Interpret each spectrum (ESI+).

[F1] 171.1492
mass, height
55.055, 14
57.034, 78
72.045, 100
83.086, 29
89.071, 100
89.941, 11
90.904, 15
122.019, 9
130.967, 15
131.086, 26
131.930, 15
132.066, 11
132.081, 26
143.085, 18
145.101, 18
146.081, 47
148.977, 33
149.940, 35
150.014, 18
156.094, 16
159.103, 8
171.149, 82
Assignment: Likely formula C9H18N2O ([M+H]+, ion C9H19N2O+). Estimated probability 0.80. Retention time: 4.3 min.
Assigned peaks: 55.055 C4H7+; 57.034 C3H5O+; 72.045 C3H6NO+ (C6H13N lost); 83.086 C6H11+ (C3H8N2O lost); 89.071 C3H9N2O+ (C6H10 lost); 171.149 C9H19N2O+ precursor

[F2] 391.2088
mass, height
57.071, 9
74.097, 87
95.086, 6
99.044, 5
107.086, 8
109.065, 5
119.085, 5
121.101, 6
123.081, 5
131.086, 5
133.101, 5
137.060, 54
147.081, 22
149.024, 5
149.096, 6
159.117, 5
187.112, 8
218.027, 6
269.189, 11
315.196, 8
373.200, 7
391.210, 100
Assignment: Likely formula C20H32O6 ([M+Na]+, ion C20H32NaO6+). Retention time: 4.3 min.

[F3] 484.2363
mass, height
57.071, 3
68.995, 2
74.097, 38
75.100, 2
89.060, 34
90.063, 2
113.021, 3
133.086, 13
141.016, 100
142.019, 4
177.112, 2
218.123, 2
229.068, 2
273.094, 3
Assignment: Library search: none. No confident formula. Fragments with one fitting formula: 89.060 C4H9O2+, 74.097 C4H12N+. Retention time: 4.3 min.

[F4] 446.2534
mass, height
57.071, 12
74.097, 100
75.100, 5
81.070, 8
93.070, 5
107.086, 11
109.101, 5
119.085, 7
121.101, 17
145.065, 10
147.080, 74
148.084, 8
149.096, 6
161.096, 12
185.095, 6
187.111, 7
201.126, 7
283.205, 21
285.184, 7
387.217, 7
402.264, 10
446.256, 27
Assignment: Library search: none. No confident formula. Fragments with one fitting formula: 145.065 C10H9O+, 109.101 C8H13+, 107.086 C8H11+, 93.070 C7H9+, 81.070 C6H9+, 74.097 C4H12N+. Retention time: 4.3 min.

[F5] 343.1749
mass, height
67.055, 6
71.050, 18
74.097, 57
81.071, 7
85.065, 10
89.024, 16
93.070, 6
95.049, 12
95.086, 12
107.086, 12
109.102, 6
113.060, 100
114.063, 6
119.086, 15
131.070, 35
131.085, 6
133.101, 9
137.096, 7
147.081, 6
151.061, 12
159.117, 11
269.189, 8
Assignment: Tentative composition C17H27O7+. This ion alone may not settle the call. Estimated probability 0.84. Retention time: 4.3 min.
Assigned peaks: 67.055 C5H7+; 71.050 C4H7O+; 81.071 C6H9+; 85.065 C5H9O+; 89.024 C3H5O3+; 93.070 C7H9+; 95.049 C6H7O+; 95.086 C7H11+; 107.086 C8H11+; 109.102 C8H13+; 113.060 C6H9O2+; 119.086 C9H11+; 131.070 C6H11O3+; 137.096 C9H13O+

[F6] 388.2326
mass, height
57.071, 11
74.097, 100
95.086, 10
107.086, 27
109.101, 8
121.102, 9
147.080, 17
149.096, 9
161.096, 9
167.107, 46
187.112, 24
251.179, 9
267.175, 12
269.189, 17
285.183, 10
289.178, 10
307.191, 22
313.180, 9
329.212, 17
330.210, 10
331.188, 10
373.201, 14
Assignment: Tentative composition C19H34NO7+. Estimated probability 0.79. Retention time: 4.3 min.
Assigned peaks: 57.071 C4H9+; 95.086 C7H11+; 107.086 C8H11+; 109.101 C8H13+; 149.096 C10H13O+; 161.096 C11H13O+; 167.107 C10H15O2+; 187.112 C13H15O+; 307.191 C18H27O4+ (CH7NO3 lost)

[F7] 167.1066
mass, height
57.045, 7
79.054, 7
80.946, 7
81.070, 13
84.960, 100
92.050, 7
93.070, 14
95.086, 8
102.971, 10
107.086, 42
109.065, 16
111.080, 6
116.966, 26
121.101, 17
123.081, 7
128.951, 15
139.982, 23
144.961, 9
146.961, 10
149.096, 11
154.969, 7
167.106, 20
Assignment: Likely formula C10H14O2 ([M+H]+, ion C10H15O2+). Much of the strong signal is not assigned to this ion. Retention time: 4.4 min.

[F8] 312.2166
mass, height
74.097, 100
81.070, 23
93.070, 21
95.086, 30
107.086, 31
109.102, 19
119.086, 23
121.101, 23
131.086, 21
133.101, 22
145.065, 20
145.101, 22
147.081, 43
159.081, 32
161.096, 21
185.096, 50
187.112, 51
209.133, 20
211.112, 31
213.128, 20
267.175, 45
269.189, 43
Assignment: Tentative composition C17H30NO4+. Estimated probability 0.84. Retention time: 4.4 min.
Assigned peaks: 81.070 C6H9+; 93.070 C7H9+; 95.086 C7H11+; 107.086 C8H11+; 109.102 C8H13+; 119.086 C9H11+; 145.065 C10H9O+; 159.081 C11H11O+; 161.096 C11H13O+; 209.133 C16H17+; 213.128 C15H17O+ (C2H13NO3 lost)

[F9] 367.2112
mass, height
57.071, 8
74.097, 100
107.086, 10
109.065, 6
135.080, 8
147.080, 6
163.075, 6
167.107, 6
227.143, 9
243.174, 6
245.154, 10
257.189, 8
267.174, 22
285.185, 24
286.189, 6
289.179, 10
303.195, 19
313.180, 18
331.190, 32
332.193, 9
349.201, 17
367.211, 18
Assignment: Likely formula C20H30O6 ([M+H]+, ion C20H31O6+). Estimated probability 0.89. Retention time: 4.4 min.
Assigned peaks: 57.071 C4H9+; 107.086 C8H11+; 109.065 C7H9O+; 135.080 C9H11O+; 163.075 C10H11O2+; 167.107 C10H15O2+; 243.174 C17H23O+; 245.154 C16H21O2+; 267.174 C19H23O+; 285.185 C19H25O2+ (CH6O4 lost); 289.179 C18H25O3+ (C2H6O3 lost); 303.195 C19H27O3+ (CH2O2 + H2O lost); 313.180 C20H25O3+ (3 H2O lost); 331.190 C20H27O4+ (2 H2O lost); 349.201 C20H29O5+ (H2O lost); 367.211 C20H31O6+ precursor

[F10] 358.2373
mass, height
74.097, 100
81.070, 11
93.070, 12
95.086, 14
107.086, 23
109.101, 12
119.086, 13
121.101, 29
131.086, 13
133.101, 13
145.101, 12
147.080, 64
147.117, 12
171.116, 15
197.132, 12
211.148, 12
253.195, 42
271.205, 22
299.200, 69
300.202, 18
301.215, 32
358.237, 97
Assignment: Tentative composition C22H32NO3+. Estimated probability 0.79. Retention time: 4.4 min.
Assigned peaks: 74.097 C4H12N+; 81.070 C6H9+; 93.070 C7H9+; 95.086 C7H11+; 107.086 C8H11+; 109.101 C8H13+; 119.086 C9H11+; 197.132 C15H17+; 211.148 C16H19+; 253.195 C19H25+; 358.237 C22H32NO3+ precursor

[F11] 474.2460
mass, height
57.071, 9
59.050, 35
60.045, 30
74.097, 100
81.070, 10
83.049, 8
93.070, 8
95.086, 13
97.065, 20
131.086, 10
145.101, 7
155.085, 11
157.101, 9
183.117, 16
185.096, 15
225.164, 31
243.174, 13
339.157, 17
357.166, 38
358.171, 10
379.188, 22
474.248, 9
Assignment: Tentative composition C24H37NNaO7+. This ion alone may not settle the call. Estimated probability 0.90. Retention time: 4.4 min.
Assigned peaks: 57.071 C4H9+; 59.050 C3H7O+; 60.045 C2H6NO+; 74.097 C4H12N+; 81.070 C6H9+; 83.049 C5H7O+; 93.070 C7H9+; 95.086 C7H11+; 97.065 C6H9O+; 155.085 C12H11+; 183.117 C14H15+; 185.096 C13H13O+; 225.164 C17H21+; 243.174 C17H23O+; 339.157 C19H24NaO4+; 474.248 C24H37NNaO7+ precursor

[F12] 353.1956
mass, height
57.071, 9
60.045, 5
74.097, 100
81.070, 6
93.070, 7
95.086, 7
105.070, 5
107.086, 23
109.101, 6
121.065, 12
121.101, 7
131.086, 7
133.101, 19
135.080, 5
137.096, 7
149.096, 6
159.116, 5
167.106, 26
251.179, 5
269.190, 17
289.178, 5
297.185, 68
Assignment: Tentative composition C19H29O6+. Much of the strong signal is not assigned to this ion. Retention time: 4.4 min.

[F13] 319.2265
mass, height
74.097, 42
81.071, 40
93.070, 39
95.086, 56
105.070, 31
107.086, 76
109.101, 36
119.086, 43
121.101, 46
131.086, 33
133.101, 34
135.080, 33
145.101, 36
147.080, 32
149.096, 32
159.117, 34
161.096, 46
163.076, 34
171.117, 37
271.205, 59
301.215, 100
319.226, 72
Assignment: The ion is C20H31O3+. Estimated probability 1.00. Retention time: 4.4 min.
Assigned peaks: 81.071 C6H9+; 93.070 C7H9+; 95.086 C7H11+; 105.070 C8H9+; 107.086 C8H11+; 109.101 C8H13+; 119.086 C9H11+; 135.080 C9H11O+; 149.096 C10H13O+; 161.096 C11H13O+; 163.076 C10H11O2+; 271.205 C19H27O+ (CH4O2 lost); 319.226 C20H31O3+ precursor

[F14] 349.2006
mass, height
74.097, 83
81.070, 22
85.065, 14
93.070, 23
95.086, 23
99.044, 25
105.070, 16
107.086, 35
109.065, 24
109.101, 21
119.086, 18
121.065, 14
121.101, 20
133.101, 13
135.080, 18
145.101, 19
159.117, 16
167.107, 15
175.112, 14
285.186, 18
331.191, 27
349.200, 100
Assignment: Likely formula C20H28O5 ([M+H]+, ion C20H29O5+). Estimated probability 0.84. Retention time: 4.4 min.
Assigned peaks: 81.070 C6H9+; 85.065 C5H9O+; 93.070 C7H9+; 95.086 C7H11+; 99.044 C5H7O2+; 105.070 C8H9+; 107.086 C8H11+; 109.065 C7H9O+; 109.101 C8H13+; 119.086 C9H11+; 121.065 C8H9O+; 135.080 C9H11O+; 167.107 C10H15O2+; 175.112 C12H15O+; 285.186 C19H25O2+ (CH2O2 + H2O lost); 331.191 C20H27O4+ (H2O lost); 349.200 C20H29O5+ precursor

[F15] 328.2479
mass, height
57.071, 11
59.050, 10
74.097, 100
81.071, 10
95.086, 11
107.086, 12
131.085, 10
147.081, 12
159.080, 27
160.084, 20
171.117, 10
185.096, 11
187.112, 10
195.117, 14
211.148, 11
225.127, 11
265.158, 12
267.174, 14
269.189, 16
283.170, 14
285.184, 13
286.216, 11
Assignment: Tentative composition C18H34NO4+. Estimated probability 0.86. Retention time: 4.4 min.
Assigned peaks: 57.071 C4H9+; 59.050 C3H7O+; 74.097 C4H12N+; 81.071 C6H9+; 95.086 C7H11+; 107.086 C8H11+; 159.080 C11H11O+; 211.148 C16H19+

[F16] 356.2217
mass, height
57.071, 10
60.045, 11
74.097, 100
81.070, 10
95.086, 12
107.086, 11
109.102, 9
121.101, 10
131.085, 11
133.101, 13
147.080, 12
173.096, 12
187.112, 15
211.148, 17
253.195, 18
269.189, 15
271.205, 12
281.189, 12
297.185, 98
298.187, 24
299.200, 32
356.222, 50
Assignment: Tentative composition C22H30NO3+. Estimated probability 0.79. Retention time: 4.4 min.
Assigned peaks: 57.071 C4H9+; 60.045 C2H6NO+; 74.097 C4H12N+; 81.070 C6H9+; 95.086 C7H11+; 107.086 C8H11+; 109.102 C8H13+; 173.096 C12H13O+; 187.112 C13H15O+; 211.148 C16H19+; 253.195 C19H25+; 271.205 C19H27O+ (C3H3NO2 lost); 297.185 C20H25O2+ (C2H5NO lost); 356.222 C22H30NO3+ precursor

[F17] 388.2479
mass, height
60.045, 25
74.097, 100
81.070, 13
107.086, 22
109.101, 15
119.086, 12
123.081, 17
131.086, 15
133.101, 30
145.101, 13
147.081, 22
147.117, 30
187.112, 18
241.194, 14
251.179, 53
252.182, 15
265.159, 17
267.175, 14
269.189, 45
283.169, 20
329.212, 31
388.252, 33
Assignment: Tentative composition C23H34NO4+. Estimated probability 0.82. Retention time: 4.4 min.
Assigned peaks: 60.045 C2H6NO+; 74.097 C4H12N+; 81.070 C6H9+; 107.086 C8H11+; 109.101 C8H13+; 119.086 C9H11+; 123.081 C8H11O+; 187.112 C13H15O+; 241.194 C18H25+; 251.179 C19H23+; 267.175 C19H23O+; 269.189 C19H25O+; 283.169 C19H23O2+; 329.212 C21H29O3+ (C2H5NO lost); 388.252 C23H34NO4+ precursor

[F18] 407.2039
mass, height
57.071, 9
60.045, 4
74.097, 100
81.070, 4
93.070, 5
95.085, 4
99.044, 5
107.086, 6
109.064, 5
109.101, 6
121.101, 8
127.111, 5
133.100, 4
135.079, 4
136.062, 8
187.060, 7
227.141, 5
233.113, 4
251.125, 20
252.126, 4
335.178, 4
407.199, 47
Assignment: Likely formula C20H32O7 ([M+Na]+, ion C20H32NaO7+). Much of the strong signal is not assigned to this ion. Retention time: 4.5 min.

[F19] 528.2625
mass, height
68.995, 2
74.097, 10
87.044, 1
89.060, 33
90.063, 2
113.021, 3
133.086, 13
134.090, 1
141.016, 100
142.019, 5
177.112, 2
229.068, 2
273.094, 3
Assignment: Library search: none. No confident formula. Fragments with one fitting formula: 89.060 C4H9O2+, 74.097 C4H12N+. Retention time: 4.5 min.

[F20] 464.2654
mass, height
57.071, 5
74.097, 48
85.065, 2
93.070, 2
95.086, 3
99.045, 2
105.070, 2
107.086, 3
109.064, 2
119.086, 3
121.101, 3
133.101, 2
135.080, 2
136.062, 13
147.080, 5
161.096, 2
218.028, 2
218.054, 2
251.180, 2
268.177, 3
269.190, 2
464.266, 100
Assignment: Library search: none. No confident formula. Fragments with one fitting formula: 136.062 C5H6N5+, 119.086 C9H11+, 107.086 C8H11+, 95.086 C7H11+, 93.070 C7H9+, 74.097 C4H12N+. Retention time: 4.5 min.

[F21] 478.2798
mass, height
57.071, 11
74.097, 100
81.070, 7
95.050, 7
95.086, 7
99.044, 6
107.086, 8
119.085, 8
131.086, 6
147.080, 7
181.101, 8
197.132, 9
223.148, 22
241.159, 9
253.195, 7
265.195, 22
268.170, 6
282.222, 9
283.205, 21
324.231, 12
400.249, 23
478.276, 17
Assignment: Tentative composition C26H40NO7+. Estimated probability 0.83. Retention time: 4.5 min.
Assigned peaks: 57.071 C4H9+; 74.097 C4H12N+; 81.070 C6H9+; 95.050 C6H7O+; 95.086 C7H11+; 99.044 C5H7O2+; 107.086 C8H11+; 119.085 C9H11+; 181.101 C14H13+; 197.132 C15H17+; 223.148 C17H19+; 241.159 C17H21O+; 253.195 C19H25+; 265.195 C20H25+; 268.170 C18H22NO+; 282.222 C20H28N+; 400.249 C24H34NO4+ (C2H6O3 lost); 478.276 C26H40NO7+ precursor

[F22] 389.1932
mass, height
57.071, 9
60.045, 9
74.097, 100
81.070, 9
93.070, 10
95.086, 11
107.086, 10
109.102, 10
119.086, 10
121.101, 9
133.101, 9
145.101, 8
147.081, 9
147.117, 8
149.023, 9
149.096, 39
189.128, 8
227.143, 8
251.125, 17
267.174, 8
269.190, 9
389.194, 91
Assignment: Likely formula C20H30O6 ([M+Na]+, ion C20H30NaO6+). Retention time: 4.6 min.

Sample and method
Source given for the study: environmental samples
Acquired on: Q Exactive HF
Preparation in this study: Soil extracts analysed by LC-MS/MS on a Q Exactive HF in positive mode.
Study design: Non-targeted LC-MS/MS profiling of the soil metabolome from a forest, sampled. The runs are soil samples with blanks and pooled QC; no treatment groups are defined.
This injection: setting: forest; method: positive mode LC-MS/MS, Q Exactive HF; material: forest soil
Data set: Tuebingen Forest Soil Meta-Metabolome
Keywords: Soil, Meta-Metabolome
